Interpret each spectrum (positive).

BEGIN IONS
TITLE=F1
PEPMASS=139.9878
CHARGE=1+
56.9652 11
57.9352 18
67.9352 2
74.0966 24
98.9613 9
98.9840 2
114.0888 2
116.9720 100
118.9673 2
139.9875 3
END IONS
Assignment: Likely inorganic or metal-containing ion. (p = 0.80). Observed at 217 s.

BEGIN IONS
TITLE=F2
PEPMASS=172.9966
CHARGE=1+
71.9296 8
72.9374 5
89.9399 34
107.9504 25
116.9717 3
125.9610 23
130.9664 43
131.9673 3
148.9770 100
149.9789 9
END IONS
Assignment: Likely inorganic or metal-containing ion. (p = 0.80). Observed at 227 s.

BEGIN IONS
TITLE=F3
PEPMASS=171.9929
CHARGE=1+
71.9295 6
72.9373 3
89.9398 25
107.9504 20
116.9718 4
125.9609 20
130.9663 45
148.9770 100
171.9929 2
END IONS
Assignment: Likely inorganic or metal-containing ion. (p = 0.80). Observed at 218 s.

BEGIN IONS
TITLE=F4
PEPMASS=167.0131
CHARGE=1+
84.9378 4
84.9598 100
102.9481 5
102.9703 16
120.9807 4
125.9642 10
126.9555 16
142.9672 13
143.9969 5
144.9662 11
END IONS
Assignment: Likely inorganic or metal-containing ion. (p = 0.80). Observed at 189 s.

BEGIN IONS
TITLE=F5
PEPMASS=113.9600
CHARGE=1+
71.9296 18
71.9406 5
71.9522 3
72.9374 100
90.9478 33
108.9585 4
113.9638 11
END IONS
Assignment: Likely inorganic or metal-containing ion. (p = 0.80). Observed at 176 s.

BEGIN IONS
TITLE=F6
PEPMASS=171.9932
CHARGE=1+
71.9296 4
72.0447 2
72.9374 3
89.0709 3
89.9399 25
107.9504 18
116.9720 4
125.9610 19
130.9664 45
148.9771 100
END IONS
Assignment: Likely inorganic or metal-containing ion. (p = 0.80). Observed at 188 s.

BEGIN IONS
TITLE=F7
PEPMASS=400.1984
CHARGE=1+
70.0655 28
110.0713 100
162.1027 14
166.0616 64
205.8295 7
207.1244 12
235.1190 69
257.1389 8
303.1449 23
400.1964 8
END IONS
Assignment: [M+H]+ of C20H25N5O4; probably O=C(O)C(Cc1ccccc1)NC(=O)C(Cc1cnc[nH]1)NC(=O)C1CCCN1 or a near isomer. (p = 0.78). Observed at 178 s.
Possible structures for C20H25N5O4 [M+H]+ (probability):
- O=C(O)C(Cc1ccccc1)NC(=O)C(Cc1cnc[nH]1)NC(=O)C1CCCN1 0.78
- something else 0.22

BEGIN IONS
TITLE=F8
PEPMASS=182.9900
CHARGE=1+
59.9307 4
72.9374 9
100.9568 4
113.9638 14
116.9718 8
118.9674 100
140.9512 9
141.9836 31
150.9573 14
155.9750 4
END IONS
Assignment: Likely inorganic or metal-containing ion. (p = 0.80). Observed at 187 s.

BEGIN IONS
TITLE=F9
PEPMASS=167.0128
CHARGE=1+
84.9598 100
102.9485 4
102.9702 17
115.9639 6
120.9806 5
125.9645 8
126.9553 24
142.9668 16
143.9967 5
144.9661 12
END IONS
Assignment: Likely inorganic or metal-containing ion. (p = 0.80). Observed at 229 s.

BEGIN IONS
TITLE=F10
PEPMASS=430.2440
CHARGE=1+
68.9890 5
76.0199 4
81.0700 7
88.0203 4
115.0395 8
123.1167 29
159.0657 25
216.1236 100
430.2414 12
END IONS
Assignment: Fragments: 216.1236 C10H18NO4+, 159.0657 C7H11O4+, 123.1167 C9H15+, 115.0395 C5H7O3+, 81.0700 C6H9+. Likely COC(=O)CCC(=O)OCCN1C(C)(C)CC(OC(=O)CCC(=O)OC)CC1(C)C (C21H35NO8, [M+H]+). (p = 0.76). Observed at 186 s.
Possible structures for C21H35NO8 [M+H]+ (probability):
- COC(=O)CCC(=O)OCCN1C(C)(C)CC(OC(=O)CCC(=O)OC)CC1(C)C 0.76
- something else 0.24

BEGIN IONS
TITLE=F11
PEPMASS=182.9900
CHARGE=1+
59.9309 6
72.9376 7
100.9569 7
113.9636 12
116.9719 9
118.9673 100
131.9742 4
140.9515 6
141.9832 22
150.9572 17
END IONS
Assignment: Likely inorganic or metal-containing ion. (p = 0.80). Observed at 217 s.

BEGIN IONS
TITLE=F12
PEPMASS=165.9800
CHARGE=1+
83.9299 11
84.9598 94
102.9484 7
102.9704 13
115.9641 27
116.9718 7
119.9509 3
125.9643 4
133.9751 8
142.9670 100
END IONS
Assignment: Likely inorganic or metal-containing ion. (p = 0.80). Observed at 201 s.

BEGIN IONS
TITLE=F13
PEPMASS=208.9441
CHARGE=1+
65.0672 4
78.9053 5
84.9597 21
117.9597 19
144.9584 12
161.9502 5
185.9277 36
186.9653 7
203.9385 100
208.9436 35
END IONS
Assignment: Likely inorganic or metal-containing ion. (p = 0.80). Observed at 201 s.

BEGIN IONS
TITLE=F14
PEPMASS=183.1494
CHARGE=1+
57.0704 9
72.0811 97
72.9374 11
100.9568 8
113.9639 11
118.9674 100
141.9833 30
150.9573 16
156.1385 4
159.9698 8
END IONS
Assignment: Ion formula probably C10H19N2O+. Some main peaks are unassigned, so the spectrum may be mixed. Observed at 202 s.

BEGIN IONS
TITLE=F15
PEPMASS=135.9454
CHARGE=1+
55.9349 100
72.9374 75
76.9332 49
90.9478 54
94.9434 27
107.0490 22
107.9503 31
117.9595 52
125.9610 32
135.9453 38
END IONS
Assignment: Likely inorganic or metal-containing ion. (p = 0.80). Observed at 224 s.

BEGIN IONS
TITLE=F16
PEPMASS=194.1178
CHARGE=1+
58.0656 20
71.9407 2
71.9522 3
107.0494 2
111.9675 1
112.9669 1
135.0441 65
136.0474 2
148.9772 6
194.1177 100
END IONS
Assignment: Losses from the precursor: C3H9N to 135.0441. [M]+ of C11H16NO2; best candidate, uncertain: (4-carboxyphenyl)methyl-trimethylazanium, C[N+](C)(C)Cc1ccc(C(=O)O)cc1. (p = 0.57). Observed at 171 s.
Possible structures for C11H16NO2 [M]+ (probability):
- (4-carboxyphenyl)methyl-trimethylazanium, C[N+](C)(C)Cc1ccc(C(=O)O)cc1 0.57
- (3-carboxyphenyl)methyl-trimethylazanium, C[N+](C)(C)Cc1cccc(C(=O)O)c1 0.06
- something else 0.37

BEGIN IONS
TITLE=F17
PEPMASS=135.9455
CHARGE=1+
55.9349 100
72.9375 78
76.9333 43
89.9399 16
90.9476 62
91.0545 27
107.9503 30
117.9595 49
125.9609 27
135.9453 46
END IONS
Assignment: Likely inorganic or metal-containing ion. (p = 0.80). Observed at 191 s.

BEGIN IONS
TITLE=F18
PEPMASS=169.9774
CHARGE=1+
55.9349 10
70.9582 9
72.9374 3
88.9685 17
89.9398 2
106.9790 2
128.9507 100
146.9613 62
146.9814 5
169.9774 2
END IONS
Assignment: Likely inorganic or metal-containing ion. (p = 0.80). Observed at 221 s.

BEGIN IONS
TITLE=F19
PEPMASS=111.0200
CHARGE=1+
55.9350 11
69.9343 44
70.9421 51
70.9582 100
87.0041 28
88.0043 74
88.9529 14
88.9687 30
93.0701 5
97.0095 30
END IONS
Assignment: Likely inorganic or metal-containing ion. A better scan would help confirm this. (p = 0.78). Observed at 188 s.

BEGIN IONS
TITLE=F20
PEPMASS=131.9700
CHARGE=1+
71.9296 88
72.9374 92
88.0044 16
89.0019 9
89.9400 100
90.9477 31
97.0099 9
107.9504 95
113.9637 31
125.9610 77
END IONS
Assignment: Likely inorganic or metal-containing ion. (p = 0.80). Observed at 205 s.

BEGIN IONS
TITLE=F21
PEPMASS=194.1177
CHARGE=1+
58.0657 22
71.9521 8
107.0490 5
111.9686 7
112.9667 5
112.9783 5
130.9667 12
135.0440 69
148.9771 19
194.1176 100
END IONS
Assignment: Losses from the precursor: C3H9N to 135.0440. Fragments: 135.0440 C8H7O2+, 107.0490 C7H7O+, 58.0657 C3H8N+. [M]+ of C11H16NO2; best candidate, uncertain: (4-carboxyphenyl)methyl-trimethylazanium, C[N+](C)(C)Cc1ccc(C(=O)O)cc1. (p = 0.53). Observed at 202 s.
Possible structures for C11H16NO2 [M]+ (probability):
- (4-carboxyphenyl)methyl-trimethylazanium, C[N+](C)(C)Cc1ccc(C(=O)O)cc1 0.53
- something else 0.47

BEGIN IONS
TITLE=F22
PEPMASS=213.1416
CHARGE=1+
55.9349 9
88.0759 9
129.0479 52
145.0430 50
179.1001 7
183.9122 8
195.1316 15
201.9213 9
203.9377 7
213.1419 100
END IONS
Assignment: Losses from the precursor: H2O to 195.1316. Observed at 215 s.

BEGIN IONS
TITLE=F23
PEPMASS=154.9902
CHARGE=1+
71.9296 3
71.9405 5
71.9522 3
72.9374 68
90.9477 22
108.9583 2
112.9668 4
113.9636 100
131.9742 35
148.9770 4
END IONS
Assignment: Likely inorganic or metal-containing ion. (p = 0.80). Observed at 223 s.

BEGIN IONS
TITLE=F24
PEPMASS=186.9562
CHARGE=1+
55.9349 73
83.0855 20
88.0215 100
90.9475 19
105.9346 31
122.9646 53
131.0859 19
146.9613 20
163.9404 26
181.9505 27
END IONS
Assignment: Likely inorganic or metal-containing ion. (p = 0.80). Observed at 230 s.

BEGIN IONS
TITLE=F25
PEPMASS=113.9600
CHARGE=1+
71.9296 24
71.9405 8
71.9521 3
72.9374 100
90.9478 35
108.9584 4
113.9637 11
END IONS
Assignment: Likely inorganic or metal-containing ion. (p = 0.80). Observed at 207 s.

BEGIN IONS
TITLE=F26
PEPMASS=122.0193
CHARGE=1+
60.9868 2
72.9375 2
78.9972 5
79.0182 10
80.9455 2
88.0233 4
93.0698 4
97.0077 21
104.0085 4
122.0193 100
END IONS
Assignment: Losses from the precursor: H2O to 104.0085. Observed at 195 s.

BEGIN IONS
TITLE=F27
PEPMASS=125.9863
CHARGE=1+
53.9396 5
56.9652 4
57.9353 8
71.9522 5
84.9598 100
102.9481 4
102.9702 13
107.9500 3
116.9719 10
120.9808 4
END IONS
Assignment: Likely inorganic or metal-containing ion. (p = 0.80). Observed at 223 s.

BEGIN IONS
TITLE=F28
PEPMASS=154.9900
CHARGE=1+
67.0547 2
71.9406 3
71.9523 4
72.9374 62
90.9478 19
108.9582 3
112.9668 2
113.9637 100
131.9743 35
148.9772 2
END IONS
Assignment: Likely inorganic or metal-containing ion. (p = 0.80). Observed at 190 s.

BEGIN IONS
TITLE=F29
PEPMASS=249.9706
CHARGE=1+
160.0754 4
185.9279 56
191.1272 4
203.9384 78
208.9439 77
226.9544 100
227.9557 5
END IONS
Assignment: Likely inorganic or metal-containing ion. (p = 0.80). Observed at 200 s.

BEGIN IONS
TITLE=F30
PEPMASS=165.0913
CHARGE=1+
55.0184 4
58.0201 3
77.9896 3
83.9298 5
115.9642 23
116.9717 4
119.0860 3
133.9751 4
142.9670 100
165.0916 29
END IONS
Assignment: The ion is C10H13O2+. A better scan would help confirm this. Some main peaks are unassigned, so the spectrum may be mixed. Observed at 184 s.

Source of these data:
Organism or sample type: Mus musculus
Mass spectrometer: Q Exactive
Sample metadata: extract: methanol-water (1:1); material: adrenal gland; sex: female; method: C18 reverse phase, positive ESI, Q Exactive
Title: ABX 3D Mouse Plates 17-21
MassIVE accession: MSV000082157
